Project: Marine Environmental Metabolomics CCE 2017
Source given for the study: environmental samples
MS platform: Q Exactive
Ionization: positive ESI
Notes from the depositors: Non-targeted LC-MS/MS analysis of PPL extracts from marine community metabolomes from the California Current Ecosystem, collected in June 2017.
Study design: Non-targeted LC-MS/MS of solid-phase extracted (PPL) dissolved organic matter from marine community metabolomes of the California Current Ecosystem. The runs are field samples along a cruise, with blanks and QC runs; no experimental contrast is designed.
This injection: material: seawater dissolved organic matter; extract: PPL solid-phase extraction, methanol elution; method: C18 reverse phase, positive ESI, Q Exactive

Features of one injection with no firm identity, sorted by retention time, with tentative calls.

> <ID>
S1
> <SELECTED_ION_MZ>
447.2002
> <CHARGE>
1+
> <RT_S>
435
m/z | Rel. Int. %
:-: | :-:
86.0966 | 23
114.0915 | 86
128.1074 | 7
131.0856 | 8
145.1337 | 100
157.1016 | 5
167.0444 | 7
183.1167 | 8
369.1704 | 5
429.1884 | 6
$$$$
Small ions: 131.0856 C10H11+, 128.1074 C7H14NO+, 86.0966 C5H12N+. Commonly read as 86.0966 (leucine or isoleucine immonium), though other structures fit. No formula scored well. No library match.

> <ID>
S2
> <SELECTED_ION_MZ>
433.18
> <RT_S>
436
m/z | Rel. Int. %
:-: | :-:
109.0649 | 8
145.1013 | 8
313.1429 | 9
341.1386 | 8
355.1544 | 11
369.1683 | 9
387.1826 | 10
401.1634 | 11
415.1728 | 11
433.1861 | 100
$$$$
Likely calcium adduct ion: CaC18H35NO6S+. Estimated probability 0.53.

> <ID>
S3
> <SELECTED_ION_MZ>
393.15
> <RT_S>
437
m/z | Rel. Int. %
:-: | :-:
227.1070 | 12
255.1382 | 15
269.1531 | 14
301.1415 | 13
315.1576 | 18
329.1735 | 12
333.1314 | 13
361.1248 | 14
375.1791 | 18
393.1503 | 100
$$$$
Likely calcium adduct ion: CaC15H31NO6S+. Estimated probability 0.69.
